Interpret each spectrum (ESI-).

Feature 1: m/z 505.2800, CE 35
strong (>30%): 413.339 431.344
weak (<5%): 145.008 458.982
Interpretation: Tentative composition C28H41O8-. A better scan would help confirm this. Much of the strong signal is not assigned to this ion. Retention time: 78.1 min.

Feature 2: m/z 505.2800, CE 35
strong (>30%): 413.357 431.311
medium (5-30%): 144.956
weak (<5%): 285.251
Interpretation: Tentative composition C28H41O8-. A better scan would help confirm this. Much of the strong signal is not assigned to this ion. Retention time: 77.9 min.

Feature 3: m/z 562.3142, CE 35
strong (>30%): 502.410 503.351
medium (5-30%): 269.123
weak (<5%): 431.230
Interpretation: Tentative composition C27H49NO9P-. A better scan would help confirm this. Retention time: 78.1 min.

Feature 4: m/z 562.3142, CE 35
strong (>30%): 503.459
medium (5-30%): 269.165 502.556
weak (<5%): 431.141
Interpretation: Tentative composition C27H49NO9P-. A better scan would help confirm this. Much of the strong signal is not assigned to this ion. Retention time: 78.1 min.

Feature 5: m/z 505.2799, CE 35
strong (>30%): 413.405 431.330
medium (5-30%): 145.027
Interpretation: The ion is C28H41O8-. A better scan would help confirm this. Much of the strong signal is not assigned to this ion. Retention time: 77.6 min.

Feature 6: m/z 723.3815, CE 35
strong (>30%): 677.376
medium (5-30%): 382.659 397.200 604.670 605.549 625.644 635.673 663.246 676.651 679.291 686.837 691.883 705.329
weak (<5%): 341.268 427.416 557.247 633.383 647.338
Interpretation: Tentative composition C34H59O16-. (p = 0.73). Retention time: 77.6 min.
Peak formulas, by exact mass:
  427.416 C27H55O3-
  633.383 C32H57O12- (loss of C2H2O4)
  677.376 C33H57O14- (loss of CH2O2)

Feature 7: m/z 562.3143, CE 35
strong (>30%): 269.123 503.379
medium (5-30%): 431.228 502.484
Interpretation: Tentative composition C27H49NO9P-. A better scan would help confirm this. Much of the strong signal is not assigned to this ion. Retention time: 78.0 min.

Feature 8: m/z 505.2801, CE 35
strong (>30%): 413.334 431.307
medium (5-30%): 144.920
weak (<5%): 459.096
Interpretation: Tentative composition C28H41O8-. A better scan would help confirm this. Much of the strong signal is not assigned to this ion. Retention time: 78.0 min.

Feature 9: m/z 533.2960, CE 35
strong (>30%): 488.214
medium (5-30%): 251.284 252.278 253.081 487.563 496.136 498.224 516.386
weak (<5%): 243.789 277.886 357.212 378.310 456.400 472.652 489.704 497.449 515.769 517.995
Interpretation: The ion is C26H45O11-. A better scan would help confirm this. Much of the strong signal is not assigned to this ion. Retention time: 77.6 min.

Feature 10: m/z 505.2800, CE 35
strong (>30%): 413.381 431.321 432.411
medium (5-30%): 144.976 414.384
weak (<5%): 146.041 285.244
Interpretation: The ion is C28H41O8-. A better scan would help confirm this. Much of the strong signal is not assigned to this ion. Retention time: 77.8 min.

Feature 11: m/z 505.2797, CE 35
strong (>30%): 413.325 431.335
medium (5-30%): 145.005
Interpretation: The ion is C28H41O8-. A better scan would help confirm this. Much of the strong signal is not assigned to this ion. Retention time: 77.8 min.

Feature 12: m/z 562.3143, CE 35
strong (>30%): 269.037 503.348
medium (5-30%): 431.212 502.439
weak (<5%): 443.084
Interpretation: Tentative composition C27H49NO9P-. A better scan would help confirm this. Retention time: 77.9 min.

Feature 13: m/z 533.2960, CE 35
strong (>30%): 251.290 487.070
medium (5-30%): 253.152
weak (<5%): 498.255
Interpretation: The ion is C26H45O11-. A better scan would help confirm this. Much of the strong signal is not assigned to this ion. Retention time: 77.6 min.

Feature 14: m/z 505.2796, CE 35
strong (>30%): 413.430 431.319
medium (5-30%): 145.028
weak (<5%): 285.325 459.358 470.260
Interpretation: Tentative composition C28H41O8-. A better scan would help confirm this. Much of the strong signal is not assigned to this ion. Retention time: 78.0 min.

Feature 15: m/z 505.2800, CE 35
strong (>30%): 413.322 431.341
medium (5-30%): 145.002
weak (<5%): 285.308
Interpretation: The ion is C28H41O8-. A better scan would help confirm this. Much of the strong signal is not assigned to this ion. Retention time: 77.7 min.

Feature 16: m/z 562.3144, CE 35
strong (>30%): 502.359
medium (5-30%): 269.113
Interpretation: Tentative composition C27H49NO9P-. A better scan would help confirm this. Much of the strong signal is not assigned to this ion. Retention time: 77.9 min.

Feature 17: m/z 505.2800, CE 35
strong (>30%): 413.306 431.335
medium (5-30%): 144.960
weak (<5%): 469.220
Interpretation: Tentative composition C28H41O8-. A better scan would help confirm this. Much of the strong signal is not assigned to this ion. Retention time: 77.9 min.

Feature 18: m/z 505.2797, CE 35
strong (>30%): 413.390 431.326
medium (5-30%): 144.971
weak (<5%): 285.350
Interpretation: The ion is C28H41O8-. A better scan would help confirm this. Much of the strong signal is not assigned to this ion. Retention time: 77.8 min.

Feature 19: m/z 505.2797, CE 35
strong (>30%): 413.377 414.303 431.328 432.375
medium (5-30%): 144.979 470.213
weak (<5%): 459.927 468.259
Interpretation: The ion is C28H41O8-. A better scan would help confirm this. Much of the strong signal is not assigned to this ion. Retention time: 77.9 min.

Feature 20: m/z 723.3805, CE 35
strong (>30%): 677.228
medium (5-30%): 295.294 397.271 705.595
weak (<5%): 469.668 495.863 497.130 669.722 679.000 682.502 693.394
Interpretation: Tentative composition C34H59O16-. A better scan would help confirm this. Much of the strong signal is not assigned to this ion. Retention time: 77.6 min.

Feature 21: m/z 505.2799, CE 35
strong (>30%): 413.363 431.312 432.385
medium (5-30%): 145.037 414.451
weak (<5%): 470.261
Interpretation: The ion is C28H41O8-. A better scan would help confirm this. Much of the strong signal is not assigned to this ion. Retention time: 77.7 min.

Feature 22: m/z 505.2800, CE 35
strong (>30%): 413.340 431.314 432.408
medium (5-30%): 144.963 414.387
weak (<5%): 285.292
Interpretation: The ion is C28H41O8-. A better scan would help confirm this. Much of the strong signal is not assigned to this ion. Retention time: 77.7 min.

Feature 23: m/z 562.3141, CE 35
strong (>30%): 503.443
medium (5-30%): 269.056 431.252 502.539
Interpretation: Tentative composition C27H49NO9P-. A better scan would help confirm this. Much of the strong signal is not assigned to this ion. Retention time: 78.0 min.

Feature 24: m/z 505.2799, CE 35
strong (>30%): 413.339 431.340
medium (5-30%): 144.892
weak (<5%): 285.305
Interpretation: The ion is C28H41O8-. A better scan would help confirm this. Much of the strong signal is not assigned to this ion. Retention time: 77.7 min.

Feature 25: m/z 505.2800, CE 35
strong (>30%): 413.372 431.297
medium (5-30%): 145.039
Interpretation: The ion is C28H41O8-. A better scan would help confirm this. Much of the strong signal is not assigned to this ion. Retention time: 77.6 min.

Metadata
Listed for the study as a whole: Petroselinum crispum, blank sample
MS platform: LTQ-FT (Thermo Fisher Scientific)
Sample metadata: treatment: cultivation shelf grown; cultivar: Paramount; tissue: shoot; organism: Petroselinum crispum
Study: LC-MS analysis of parsley
